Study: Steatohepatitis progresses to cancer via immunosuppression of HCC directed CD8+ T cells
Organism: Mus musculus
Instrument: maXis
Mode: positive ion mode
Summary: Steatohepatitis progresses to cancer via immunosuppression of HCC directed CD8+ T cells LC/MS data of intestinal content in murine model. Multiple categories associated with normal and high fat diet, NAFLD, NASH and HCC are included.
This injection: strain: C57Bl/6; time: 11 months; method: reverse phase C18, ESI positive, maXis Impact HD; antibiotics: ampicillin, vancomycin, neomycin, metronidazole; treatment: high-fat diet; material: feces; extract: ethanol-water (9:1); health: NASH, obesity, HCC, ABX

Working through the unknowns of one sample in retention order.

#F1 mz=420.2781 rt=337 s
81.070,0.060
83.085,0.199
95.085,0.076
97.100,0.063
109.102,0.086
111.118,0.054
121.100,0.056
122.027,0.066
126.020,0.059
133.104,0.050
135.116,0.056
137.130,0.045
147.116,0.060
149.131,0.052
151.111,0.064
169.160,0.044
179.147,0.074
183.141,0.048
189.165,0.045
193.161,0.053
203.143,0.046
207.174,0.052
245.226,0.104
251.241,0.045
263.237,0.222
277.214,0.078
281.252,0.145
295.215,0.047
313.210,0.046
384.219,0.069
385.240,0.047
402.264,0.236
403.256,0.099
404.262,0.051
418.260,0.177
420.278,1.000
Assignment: Ion formula probably C21H42NO5S+. This scan alone may not settle the call.

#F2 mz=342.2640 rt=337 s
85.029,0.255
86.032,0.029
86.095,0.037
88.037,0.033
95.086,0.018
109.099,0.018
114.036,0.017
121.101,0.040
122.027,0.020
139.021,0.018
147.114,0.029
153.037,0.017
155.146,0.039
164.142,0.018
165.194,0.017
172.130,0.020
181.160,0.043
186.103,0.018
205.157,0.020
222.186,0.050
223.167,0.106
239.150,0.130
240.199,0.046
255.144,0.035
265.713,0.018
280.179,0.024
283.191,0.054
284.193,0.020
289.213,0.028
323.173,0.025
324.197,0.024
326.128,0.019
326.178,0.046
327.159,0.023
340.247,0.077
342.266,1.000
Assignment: Ion formula C19H36NO4+; adduct and structure open. This scan alone may not settle the call.

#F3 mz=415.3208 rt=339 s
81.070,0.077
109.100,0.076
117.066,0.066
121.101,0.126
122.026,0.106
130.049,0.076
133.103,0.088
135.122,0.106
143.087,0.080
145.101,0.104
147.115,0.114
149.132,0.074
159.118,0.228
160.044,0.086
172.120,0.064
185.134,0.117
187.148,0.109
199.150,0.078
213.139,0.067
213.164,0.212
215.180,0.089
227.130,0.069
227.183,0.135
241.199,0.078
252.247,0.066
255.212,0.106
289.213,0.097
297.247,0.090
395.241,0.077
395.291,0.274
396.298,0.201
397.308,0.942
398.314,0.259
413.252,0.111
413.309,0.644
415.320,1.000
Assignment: Ion formula C27H43O3+; adduct and structure open.

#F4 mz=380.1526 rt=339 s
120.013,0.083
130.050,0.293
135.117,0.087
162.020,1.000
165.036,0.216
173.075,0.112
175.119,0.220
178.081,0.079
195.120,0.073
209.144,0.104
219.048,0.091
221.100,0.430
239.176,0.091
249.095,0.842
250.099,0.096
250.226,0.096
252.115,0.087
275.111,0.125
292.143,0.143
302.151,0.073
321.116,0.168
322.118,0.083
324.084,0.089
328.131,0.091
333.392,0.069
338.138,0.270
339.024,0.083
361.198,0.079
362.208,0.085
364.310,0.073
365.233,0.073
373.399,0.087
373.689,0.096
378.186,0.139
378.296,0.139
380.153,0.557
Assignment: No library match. Formula: undetermined. By mass alone: 135.117 C10H15+, 130.050 C5H8NO3+.

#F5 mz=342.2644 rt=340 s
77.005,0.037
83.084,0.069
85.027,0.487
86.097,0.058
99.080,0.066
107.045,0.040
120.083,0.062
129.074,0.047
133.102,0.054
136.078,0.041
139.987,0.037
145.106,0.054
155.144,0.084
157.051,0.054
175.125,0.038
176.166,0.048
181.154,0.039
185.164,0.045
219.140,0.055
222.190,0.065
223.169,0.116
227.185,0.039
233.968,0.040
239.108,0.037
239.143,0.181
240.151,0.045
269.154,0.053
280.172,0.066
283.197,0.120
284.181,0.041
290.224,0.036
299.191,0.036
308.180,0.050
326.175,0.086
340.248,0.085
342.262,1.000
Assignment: Ion formula C19H36NO4+; adduct and structure open. This scan alone may not settle the call.

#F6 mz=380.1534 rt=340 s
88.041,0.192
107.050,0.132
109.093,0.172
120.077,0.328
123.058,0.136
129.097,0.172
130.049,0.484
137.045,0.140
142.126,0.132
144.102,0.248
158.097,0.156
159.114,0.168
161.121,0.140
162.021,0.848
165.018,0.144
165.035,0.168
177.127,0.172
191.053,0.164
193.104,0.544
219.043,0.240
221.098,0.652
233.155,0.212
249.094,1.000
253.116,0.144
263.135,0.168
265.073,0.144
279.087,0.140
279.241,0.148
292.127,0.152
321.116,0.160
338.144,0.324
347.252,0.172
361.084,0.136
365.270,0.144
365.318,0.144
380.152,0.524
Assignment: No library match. Formula: undetermined. By mass alone: 165.018 C8H5O4+, 158.097 C11H12N+, 144.102 C7H14NO2+, 137.045 C5H5N4O+.

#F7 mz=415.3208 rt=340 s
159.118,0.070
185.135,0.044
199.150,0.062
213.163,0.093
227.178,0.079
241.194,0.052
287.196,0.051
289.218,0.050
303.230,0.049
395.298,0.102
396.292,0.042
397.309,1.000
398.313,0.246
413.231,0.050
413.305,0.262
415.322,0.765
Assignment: Likely formula C27H42O3 ([M+H]+, ion C27H43O3+). This scan alone may not settle the call. (p = 0.75).
Fragment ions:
  415.322 = C27H43O3+ (precursor)
  397.309 = C27H41O2+ loss of H2O
  213.163 = C16H21+

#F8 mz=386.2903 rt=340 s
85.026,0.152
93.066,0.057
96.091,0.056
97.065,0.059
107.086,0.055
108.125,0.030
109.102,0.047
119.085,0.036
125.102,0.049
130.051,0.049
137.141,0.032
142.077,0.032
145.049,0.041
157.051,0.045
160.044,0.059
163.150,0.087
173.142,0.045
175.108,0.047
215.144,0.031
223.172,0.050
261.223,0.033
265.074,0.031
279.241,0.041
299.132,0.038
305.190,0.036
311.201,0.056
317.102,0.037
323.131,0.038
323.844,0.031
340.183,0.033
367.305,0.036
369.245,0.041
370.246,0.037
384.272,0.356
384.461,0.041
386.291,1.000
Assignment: Ion formula probably C21H40NO5+. This scan alone may not settle the call.

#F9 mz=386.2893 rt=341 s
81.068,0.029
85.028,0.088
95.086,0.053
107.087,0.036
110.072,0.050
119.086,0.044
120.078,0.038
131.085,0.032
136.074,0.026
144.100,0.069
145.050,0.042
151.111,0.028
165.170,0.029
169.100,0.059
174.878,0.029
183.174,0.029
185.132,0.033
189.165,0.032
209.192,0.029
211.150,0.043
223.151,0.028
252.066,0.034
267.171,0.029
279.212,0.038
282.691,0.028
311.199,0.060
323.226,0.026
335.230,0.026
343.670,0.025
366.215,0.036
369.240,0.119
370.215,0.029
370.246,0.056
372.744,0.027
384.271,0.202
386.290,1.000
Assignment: Ion formula probably C21H40NO5+. This scan alone may not settle the call.

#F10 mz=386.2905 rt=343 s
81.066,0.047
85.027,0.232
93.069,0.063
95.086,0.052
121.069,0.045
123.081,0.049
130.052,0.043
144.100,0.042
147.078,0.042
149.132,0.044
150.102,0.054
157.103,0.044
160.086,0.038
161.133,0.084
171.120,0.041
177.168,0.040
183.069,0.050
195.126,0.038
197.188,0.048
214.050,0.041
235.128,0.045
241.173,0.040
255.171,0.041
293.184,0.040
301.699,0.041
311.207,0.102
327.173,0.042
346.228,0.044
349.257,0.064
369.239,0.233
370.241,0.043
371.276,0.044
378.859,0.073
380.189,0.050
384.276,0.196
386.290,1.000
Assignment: Ion formula probably C21H40NO5+. This scan alone may not settle the call.

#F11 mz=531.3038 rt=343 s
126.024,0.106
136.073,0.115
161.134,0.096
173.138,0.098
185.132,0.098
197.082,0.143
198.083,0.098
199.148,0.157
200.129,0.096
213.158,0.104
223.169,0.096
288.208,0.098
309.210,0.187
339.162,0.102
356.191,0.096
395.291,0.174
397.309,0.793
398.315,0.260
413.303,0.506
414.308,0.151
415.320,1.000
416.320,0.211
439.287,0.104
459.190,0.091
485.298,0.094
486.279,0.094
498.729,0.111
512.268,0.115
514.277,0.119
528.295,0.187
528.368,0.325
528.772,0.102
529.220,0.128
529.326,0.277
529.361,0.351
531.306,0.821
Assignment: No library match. Formula: undetermined. Losses from the precursor: NH3 to 514.277.

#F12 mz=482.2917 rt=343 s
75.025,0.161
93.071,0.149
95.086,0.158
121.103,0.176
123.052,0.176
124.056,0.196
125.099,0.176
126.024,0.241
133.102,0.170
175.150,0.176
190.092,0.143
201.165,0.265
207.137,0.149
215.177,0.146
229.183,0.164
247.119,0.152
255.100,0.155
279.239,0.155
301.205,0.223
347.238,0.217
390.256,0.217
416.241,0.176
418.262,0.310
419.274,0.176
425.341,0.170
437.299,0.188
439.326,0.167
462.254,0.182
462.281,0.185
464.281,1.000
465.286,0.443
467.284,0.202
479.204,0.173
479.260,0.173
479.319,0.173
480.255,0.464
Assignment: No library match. Formula: undetermined. Losses from the precursor: H2O to 464.281.

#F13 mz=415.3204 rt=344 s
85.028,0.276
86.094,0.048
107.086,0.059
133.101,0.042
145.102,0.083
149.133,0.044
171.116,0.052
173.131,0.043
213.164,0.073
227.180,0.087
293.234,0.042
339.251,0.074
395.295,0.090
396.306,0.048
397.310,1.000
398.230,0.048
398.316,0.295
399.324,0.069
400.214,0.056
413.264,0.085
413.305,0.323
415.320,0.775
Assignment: Likely formula C27H42O3 ([M+H]+, ion C27H43O3+). (p = 0.80).
Fragment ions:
  415.320 = C27H43O3+ (precursor)
  397.310 = C27H41O2+ loss of H2O
  227.180 = C17H23+
  213.164 = C16H21+
  149.133 = C11H17+
  145.102 = C11H13+
  133.101 = C10H13+
  107.086 = C8H11+
  85.028 = C4H5O2+

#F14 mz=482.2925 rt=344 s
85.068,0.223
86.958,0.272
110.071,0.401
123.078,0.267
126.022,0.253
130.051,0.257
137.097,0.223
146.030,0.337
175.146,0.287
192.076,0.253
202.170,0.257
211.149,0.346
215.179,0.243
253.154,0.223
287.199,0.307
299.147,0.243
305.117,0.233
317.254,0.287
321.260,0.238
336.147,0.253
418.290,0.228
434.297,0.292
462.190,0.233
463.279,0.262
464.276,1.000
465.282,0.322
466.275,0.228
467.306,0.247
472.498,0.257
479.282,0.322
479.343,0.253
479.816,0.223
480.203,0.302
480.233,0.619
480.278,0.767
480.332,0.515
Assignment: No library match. Formula: undetermined. By mass alone: 110.071 C5H8N3+. Commonly read as 110.071 (histidine immonium), though other structures fit.

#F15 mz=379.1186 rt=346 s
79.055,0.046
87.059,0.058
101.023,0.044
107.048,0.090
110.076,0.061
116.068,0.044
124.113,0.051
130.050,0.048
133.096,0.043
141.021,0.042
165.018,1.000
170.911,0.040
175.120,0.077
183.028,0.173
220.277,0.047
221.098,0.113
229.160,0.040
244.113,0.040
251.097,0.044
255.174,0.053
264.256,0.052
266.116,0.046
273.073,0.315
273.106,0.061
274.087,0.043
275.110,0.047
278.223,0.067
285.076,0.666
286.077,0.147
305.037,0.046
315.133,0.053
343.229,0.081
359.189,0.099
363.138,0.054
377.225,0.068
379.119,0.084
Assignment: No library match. Candidate ion formulas, none certain: C17H22F3O4S+ 0.98. If right, neutral C17H21F3O4S, [M+H]+. Under C17H22F3O4S+: peaks explained: 273.073 C13H12F3O3+, 229.160 C13H22FO2+, 221.098 C10H15F2O3+, 141.021 C3H9O4S+, 101.023 C4H5O3+.

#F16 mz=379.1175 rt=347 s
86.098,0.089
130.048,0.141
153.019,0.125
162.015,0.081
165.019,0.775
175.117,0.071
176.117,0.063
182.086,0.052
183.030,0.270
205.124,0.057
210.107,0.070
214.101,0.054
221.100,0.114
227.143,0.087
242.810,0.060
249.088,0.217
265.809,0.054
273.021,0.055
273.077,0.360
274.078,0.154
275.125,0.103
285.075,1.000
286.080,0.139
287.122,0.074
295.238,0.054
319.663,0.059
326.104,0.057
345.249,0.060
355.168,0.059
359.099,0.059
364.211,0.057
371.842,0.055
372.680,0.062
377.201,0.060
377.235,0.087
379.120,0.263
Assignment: Ion formula probably C22H19O6+. (p = 0.57).
Fragment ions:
  379.120 = C22H19O6+ (precursor)
  285.075 = C16H13O5+ loss of C6H6O
  183.030 = C8H7O5+
  165.019 = C8H5O4+
